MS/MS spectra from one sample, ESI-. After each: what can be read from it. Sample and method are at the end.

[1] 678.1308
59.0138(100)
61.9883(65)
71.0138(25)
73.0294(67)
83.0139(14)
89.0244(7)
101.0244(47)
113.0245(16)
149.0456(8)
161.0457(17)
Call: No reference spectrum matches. Formula candidates: C29H28NO18- (score 0.85, explains 98%). Assuming C29H28NO18-: main product ions: 161.0457 C6H9O5-, 149.0456 C5H9O5-, 113.0245 C5H5O3-, 101.0244 C4H5O3-, 89.0244 C3H5O3-, 83.0139 C4H3O2-, 73.0294 C3H5O2-, 71.0138 C3H3O2-, 59.0138 C2H3O2-. Energy setting: 27.5.

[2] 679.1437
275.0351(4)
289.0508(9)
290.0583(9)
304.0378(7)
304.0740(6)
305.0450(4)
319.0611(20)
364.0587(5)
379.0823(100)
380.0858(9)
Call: [M+Cl]- of C31H32O15; a weak lead is Procumbenoside A, COc1cc2c(OC3OCC(O)(CO)C3OC3OCC(O)C(O)C3O)c3c(c(-c4ccc5c(c4)OCO5)c2cc1OC)C(=O)OC3 or something close to it. Class: Lignan glycosides. Estimated probability 0.52. Energy setting: 27.5.
Peaks: 379.0823: C21H15O7-; 319.0611: C19H11O5-
Structure candidates for C31H32O15 [M+Cl]-, most likely first: Procumbenoside A, COc1cc2c(OC3OCC(O)(CO)C3OC3OCC(O)C(O)C3O)c3c(c(-c4ccc5c(c4)OCO5)c2cc1OC)C(=O)OC3: 10%; COc1cc2c(OC3OCC(O)(CO)C3OC3OCC(O)(CO)C3O)c3c(c(-c4ccc5c(c4)OCO5)c2cc1OC)C(=O)OC3 (in silico): 3%; other: 87%

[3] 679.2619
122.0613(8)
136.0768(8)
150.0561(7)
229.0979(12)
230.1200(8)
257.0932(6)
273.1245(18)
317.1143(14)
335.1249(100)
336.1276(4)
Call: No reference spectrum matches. No confident formula. Low-mass fragments fit 136.0768 C8H10NO-, 122.0613 C7H8NO-. Energy setting: 27.5.

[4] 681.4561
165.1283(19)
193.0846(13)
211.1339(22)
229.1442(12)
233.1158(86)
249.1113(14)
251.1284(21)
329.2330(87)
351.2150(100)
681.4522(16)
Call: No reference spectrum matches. No confident formula. Low-mass fragments fit 165.1283 C11H17O-. Energy setting: 27.5.

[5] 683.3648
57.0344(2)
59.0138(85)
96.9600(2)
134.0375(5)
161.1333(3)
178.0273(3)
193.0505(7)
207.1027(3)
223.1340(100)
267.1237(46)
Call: Best ion formula, uncertain: C35H55O13-. Estimated probability 0.61. Energy setting: 27.5.
Peaks: 267.1237: C14H19O5-; 223.1340: C13H19O3-; 193.0505: C10H9O4-; 59.0138: C2H3O2-
Structure candidates for C34H54O11 [M+HCOO]-, most likely first: Fusicoccin C, C=CC(C)(C)OCC1OC(OC2C3=C(C(C)COC(C)=O)CC(O)C3(C)C=C3C(COC)CCC3C(C)C2O)C(O)C(O)C1O: 19%; 12-O-Acetyldideacetylfusicoccin, C=CC(C)(C)OCC1OC(OC2C3=C(C(C)CO)CC(OC(C)=O)C3(C)C=C3C(COC)CCC3C(C)C2O)C(O)C(O)C1O: 4%; other: 77%

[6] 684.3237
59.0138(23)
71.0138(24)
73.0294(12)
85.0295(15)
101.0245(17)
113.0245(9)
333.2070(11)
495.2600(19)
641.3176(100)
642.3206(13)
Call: Best ion formula, uncertain: C33H50NO14-. Estimated probability 0.56. Energy setting: 27.5.
Peaks: 641.3176: C32H49O13-; 495.2600: C26H39O9-; 333.2070: C20H29O4-; 113.0245: C5H5O3-; 101.0245: C4H5O3-; 85.0295: C4H5O2-; 73.0294: C3H5O2-; 71.0138: C3H3O2-; 59.0138: C2H3O2-

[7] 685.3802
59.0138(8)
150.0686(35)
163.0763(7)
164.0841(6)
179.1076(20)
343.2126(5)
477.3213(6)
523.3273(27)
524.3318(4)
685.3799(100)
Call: Best ion formula, uncertain: C35H57O13-. Estimated probability 0.81. Energy setting: 27.5.
Peaks: 685.3799: C35H57O13- (precursor); 523.3273: C29H47O8-; 477.3213: C28H45O6-; 343.2126: C18H31O6-; 179.1076: C11H15O2-; 164.0841: C10H12O2-•; 163.0763: C10H11O2-; 150.0686: C9H10O2-•; 59.0138: C2H3O2-

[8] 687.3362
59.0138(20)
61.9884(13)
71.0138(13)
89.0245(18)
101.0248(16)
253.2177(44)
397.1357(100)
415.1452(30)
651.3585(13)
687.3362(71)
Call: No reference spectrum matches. Formula candidates: C32H51N2O14- (score 0.09, explains 88%). Low-mass fragments fit 101.0248 C4H5O3-, 89.0245 C3H5O3-, 71.0138 C3H3O2-, 59.0138 C2H3O2-. Energy setting: 27.5.

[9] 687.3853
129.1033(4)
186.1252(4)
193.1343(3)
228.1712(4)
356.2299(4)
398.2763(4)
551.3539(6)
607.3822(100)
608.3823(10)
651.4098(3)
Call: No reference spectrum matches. No confident formula. Energy setting: 27.5.

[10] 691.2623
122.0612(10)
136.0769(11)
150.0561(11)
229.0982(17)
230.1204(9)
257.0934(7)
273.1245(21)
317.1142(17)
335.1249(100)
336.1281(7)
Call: Best ion formula, uncertain: C35H39N4O11-. Estimated probability 0.51. Energy setting: 27.5.
Peaks: 335.1249: C16H19N2O6-; 317.1142: C16H17N2O5-; 273.1245: C15H17N2O3-; 257.0934: C14H13N2O3-; 229.0982: C13H13N2O2-; 150.0561: C8H8NO2-; 136.0769: C8H10NO-; 122.0612: C7H8NO-

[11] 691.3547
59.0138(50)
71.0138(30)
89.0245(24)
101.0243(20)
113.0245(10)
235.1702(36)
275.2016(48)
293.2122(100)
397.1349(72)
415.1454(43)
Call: Best ion formula, uncertain: C33H55O15-. Estimated probability 0.80. Energy setting: 27.5.
Peaks: 415.1454: C15H27O13-; 397.1349: C15H25O12-; 293.2122: C18H29O3-; 275.2016: C18H27O2-; 235.1702: C15H23O2-; 113.0245: C5H5O3-; 101.0243: C4H5O3-; 89.0245: C3H5O3-; 71.0138: C3H3O2-; 59.0138: C2H3O2-

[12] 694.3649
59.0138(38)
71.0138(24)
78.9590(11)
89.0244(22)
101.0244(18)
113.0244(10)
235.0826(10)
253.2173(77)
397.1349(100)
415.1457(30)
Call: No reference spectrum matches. No confident formula. Low-mass fragments fit 113.0244 C5H5O3-, 101.0244 C4H5O3-, 89.0244 C3H5O3-, 71.0138 C3H3O2-, 59.0138 C2H3O2-. Energy setting: 27.5.

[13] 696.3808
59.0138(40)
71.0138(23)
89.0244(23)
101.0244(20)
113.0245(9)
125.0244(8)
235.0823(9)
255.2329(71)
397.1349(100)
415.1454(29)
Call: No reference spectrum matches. No confident formula. Low-mass fragments fit 125.0244 C6H5O3-, 113.0245 C5H5O3-, 101.0244 C4H5O3-, 89.0244 C3H5O3-, 71.0138 C3H3O2-, 59.0138 C2H3O2-. Energy setting: 27.5.

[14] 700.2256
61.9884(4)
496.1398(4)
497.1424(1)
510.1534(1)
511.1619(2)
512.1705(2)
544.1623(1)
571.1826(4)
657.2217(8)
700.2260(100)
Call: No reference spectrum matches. No confident formula. Precursor loses HNCO to 657.2217, C5H7NO3 to 571.1826. Energy setting: 27.5.

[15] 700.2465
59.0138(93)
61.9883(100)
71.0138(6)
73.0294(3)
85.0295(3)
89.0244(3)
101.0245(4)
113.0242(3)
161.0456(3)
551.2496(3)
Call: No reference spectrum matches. Formula candidates: C31H42NO17- (score 0.90, explains 90%). Assuming C31H42NO17-: peaks explained: 71.0138 C3H3O2-, 59.0138 C2H3O2-. Energy setting: 27.5.

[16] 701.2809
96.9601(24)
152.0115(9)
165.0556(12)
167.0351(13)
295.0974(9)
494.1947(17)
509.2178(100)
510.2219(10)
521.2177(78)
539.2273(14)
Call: Best ion formula, uncertain: C36H45O14-. Estimated probability 0.59. Energy setting: 27.5.
Peaks: 521.2177: C30H33O8-; 509.2178: C29H33O8-; 494.1947: C28H30O8-•; 295.0974: C18H15O4-; 167.0351: C8H7O4-; 165.0556: C9H9O3-

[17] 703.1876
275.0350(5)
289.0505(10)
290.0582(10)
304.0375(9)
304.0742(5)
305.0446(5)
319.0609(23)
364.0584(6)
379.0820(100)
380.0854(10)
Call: [M-H]- of C33H36O17; a weak lead is COc1cc2c(OC3OC(CO)C(O)C(O)C3OC3OC(CO)C(O)C(O)C3O)c3c(c(-c4ccc5c(c4)OCO5)c2cc1OC)C(=O)OC3 or something close to it. Estimated probability 0.51. Energy setting: 27.5.
Peaks: 379.0820: C21H15O7-; 319.0609: C19H11O5-; 290.0582: C18H10O4-•

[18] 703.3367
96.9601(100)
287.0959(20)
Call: Likely formula C34H56O13S ([M-H]-, ion C34H55O13S-). Estimated probability 0.71. Energy setting: 27.5.
Peaks: 287.0959: C13H19O5S-; 96.9601: HO4S-
Structure candidates for C34H56O13S [M-H]-, most likely first: COC1(C2C=C3C(O)CC4(O)C(CCC5(C)C(C(C)C=CC(CO)C(C)C)C(O)C(OS(=O)(=O)O)C54)C3(C)CC2)OCC(O)C(O)C1O: 30%; COC1C(OC2C=C3C(O)CC4(O)C(CCC5(C)C(C(C)C=CC(CO)C(C)C)C(O)C(OS(=O)(=O)O)C54)C3(C)CC2)OCC(O)C1O: 9%; COC1C(OC2C=C3C(O)CC4(O)C(CCC5(C)C(C(C)C=CC(C)C(C)CO)C(O)C(OS(=O)(=O)O)C54)C3(C)CC2)OCC(O)C1O: 5%; other: 56%

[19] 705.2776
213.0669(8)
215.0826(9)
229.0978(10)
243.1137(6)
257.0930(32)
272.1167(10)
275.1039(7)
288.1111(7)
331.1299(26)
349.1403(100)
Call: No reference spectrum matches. Formula candidates: C36H41N4O11- (score 0.13, explains 97%). Energy setting: 27.5.

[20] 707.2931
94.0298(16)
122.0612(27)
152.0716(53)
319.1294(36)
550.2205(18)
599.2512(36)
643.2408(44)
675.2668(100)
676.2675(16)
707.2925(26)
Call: Likely formula C36H44N4O11 ([M-H]-, ion C36H43N4O11-). Estimated probability 0.76. Energy setting: 27.5.
Peaks: 707.2925: C36H43N4O11- (precursor); 675.2668: C35H39N4O10-; 643.2408: C34H35N4O9-; 550.2205: C29H32N3O8-; 319.1294: C16H19N2O5-; 152.0716: C8H10NO2-; 122.0612: C7H8NO-; 94.0298: C5H4NO-

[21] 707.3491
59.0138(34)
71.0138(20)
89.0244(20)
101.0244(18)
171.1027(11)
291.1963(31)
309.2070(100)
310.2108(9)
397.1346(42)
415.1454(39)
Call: Best ion formula, uncertain: C33H55O16-. Estimated probability 0.68. Energy setting: 27.5.
Peaks: 415.1454: C15H27O13-; 397.1346: C15H25O12-; 309.2070: C18H29O4-; 291.1963: C18H27O3-; 171.1027: C9H15O3-; 101.0244: C4H5O3-; 89.0244: C3H5O3-; 71.0138: C3H3O2-; 59.0138: C2H3O2-

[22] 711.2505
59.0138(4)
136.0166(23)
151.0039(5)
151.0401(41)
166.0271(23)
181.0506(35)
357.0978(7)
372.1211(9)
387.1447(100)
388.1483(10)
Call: [M-H]- of C33H44O17; a weak lead is COc1ccc(C2OCC3C(c4cc(OC)c(OC5OC(CO)C(O)C(O)C5O)c(OC)c4)OCC23)cc1OC1OC(CO)C(O)C(O)C1O or something close to it. Class: Lignan glycosides. Estimated probability 0.53. Energy setting: 27.5.
Peaks: 387.1447: C21H23O7-; 357.0978: C19H17O7-; 181.0506: C9H9O4-; 166.0271: C8H6O4-•; 151.0401: C8H7O3-; 136.0166: C7H4O3-•; 59.0138: C2H3O2-
Structure candidates for C33H44O17 [M-H]-, most likely first: Medioresinol Di-O-, COc1cc(C2OCC3C(c4cc(OC)c(OC5OC(CO)C(O)C(O)C5O)c(OC)c4)OCC23)ccc1OC1OC(CO)C(O)C(O)C1O: 7%; COc1ccc(C2OCC3C(c4cc(OC)c(OC5OC(CO)C(O)C(O)C5O)c(OC)c4)OCC23)cc1OC1OC(CO)C(O)C(O)C1O: 6%; COc1cc(C2OCC3C(c4cc(OC)c(OC5OC(CO)C(O)C(O)C5OC5OC(CO)C(O)C(O)C5O)c(OC)c4)OCC23)ccc1O (in silico): 3%; other: 84%

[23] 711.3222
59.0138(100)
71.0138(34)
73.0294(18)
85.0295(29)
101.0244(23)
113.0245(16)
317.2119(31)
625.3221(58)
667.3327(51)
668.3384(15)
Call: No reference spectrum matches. No confident formula. Precursor loses CO2 to 667.3327, C3H2O3 to 625.3221. Low-mass fragments fit 113.0245 C5H5O3-, 101.0244 C4H5O3-, 85.0295 C4H5O2-, 73.0294 C3H5O2-, 71.0138 C3H3O2-, 59.0138 C2H3O2-. Energy setting: 27.5.

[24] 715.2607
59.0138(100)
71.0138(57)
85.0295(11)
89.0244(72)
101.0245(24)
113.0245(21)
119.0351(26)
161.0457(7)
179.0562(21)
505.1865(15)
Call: [M-H]- of C36H44O15; a weak lead is COc1cc(C(O)C(COC2OC(CO)C(O)C(O)C2O)Oc2ccc(C3OCC4C(c5ccc(O)c(OC)c5)OCC34)cc2OC)ccc1O or something close to it. Estimated probability 0.50. Energy setting: 27.5.
Peaks: 505.1865: C29H29O8-; 179.0562: C6H11O6-; 161.0457: C6H9O5-; 119.0351: C4H7O4-; 113.0245: C5H5O3-; 101.0245: C4H5O3-; 89.0244: C3H5O3-; 85.0295: C4H5O2-; 71.0138: C3H3O2-; 59.0138: C2H3O2-

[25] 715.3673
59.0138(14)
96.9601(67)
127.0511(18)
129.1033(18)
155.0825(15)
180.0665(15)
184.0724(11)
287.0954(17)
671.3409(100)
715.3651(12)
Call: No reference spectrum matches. No confident formula. Low-mass fragments fit 155.0825 C7H11N2O2-, 129.1033 C6H13N2O-, 127.0511 C5H7N2O2-, 59.0138 C2H3O2-. Energy setting: 27.5.

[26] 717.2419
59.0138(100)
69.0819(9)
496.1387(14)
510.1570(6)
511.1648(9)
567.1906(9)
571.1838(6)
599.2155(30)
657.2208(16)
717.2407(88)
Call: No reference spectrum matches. Formula candidates: C36H37N4O12- (score 0.10, explains 91%). Precursor loses C2H4O2 to 657.2208. Low-mass fragments fit 59.0138 C2H3O2-. Energy setting: 27.5.

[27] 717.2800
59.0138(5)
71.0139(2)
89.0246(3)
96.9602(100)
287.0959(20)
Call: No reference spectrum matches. Formula candidates: C33H49O15S- (score 0.09, explains 96%). Energy setting: 27.5.

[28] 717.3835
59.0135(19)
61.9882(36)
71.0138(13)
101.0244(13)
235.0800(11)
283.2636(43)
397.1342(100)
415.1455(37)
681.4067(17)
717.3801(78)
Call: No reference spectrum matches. No confident formula. Precursor loses HCl to 681.4067. Low-mass fragments fit 101.0244 C4H5O3-, 71.0138 C3H3O2-, 59.0135 C2H3O2-. Energy setting: 27.5.

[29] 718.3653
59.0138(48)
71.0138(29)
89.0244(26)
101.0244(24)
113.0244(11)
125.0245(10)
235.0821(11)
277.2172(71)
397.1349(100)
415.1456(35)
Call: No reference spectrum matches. Formula candidates: C34H56NO15- (score 0.89, explains 94%). Assuming C34H56NO15-: assigned ions: 415.1456 C15H27O13-, 397.1349 C15H25O12-, 277.2172 C18H29O2-, 235.0821 C9H15O7-, 125.0245 C6H5O3-, 113.0244 C5H5O3-, 101.0244 C4H5O3-, 89.0244 C3H5O3-, 71.0138 C3H3O2-, 59.0138 C2H3O2-. Energy setting: 27.5.

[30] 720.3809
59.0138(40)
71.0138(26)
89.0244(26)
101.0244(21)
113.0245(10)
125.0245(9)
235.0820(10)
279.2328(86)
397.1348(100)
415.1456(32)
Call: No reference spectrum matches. No confident formula. Low-mass fragments fit 125.0245 C6H5O3-, 113.0245 C5H5O3-, 101.0244 C4H5O3-, 89.0244 C3H5O3-, 71.0138 C3H3O2-, 59.0138 C2H3O2-. Energy setting: 27.5.

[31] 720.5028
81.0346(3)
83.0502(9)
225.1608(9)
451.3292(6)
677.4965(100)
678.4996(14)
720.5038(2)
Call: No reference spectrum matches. No confident formula. Precursor loses HNCO to 677.4965. Low-mass fragments fit 83.0502 C5H7O-. Energy setting: 27.5.

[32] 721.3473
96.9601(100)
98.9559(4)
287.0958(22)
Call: Best ion formula, uncertain: C34H57O14S-. Class: Steroids and steroid derivatives. Estimated probability 0.89. Energy setting: 27.5.
Peaks: 287.0958: C13H19O5S-; 96.9601: HO4S-
Structure candidates, most likely first: CC(C)C(C=CC(C)C1CC(O)C2C1(C)CCC1C3(C)CCC(OC4OCC(O)C(O)C4O)CC3C(O)CC12O)COS(=O)(=O)O as [M+HCOO]-: 28%; CC(C)C(C=CC(C)C1CC(O)C2C1(C)CCC1C3(C)CCC(OS(=O)(=O)O)CC3C(O)CC12O)OC1OCC(O)C(O)C1O as [M+CH3COO]-: 5%; other: 67%

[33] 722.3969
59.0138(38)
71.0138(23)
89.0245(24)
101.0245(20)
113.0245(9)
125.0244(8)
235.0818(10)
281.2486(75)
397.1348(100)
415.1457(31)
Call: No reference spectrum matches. No confident formula. Low-mass fragments fit 125.0244 C6H5O3-, 113.0245 C5H5O3-, 101.0245 C4H5O3-, 89.0245 C3H5O3-, 71.0138 C3H3O2-, 59.0138 C2H3O2-. Energy setting: 27.5.

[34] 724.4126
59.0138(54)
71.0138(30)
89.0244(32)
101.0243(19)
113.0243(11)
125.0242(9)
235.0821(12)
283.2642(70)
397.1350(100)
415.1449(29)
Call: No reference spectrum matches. No confident formula. Low-mass fragments fit 125.0242 C6H5O3-, 113.0243 C5H5O3-, 101.0243 C4H5O3-, 89.0244 C3H5O3-, 71.0138 C3H3O2-, 59.0138 C2H3O2-. Energy setting: 27.5.

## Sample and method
Organism listed for the study: Rostellularia procumbens
Mass spectrometer: Q Exactive
Title: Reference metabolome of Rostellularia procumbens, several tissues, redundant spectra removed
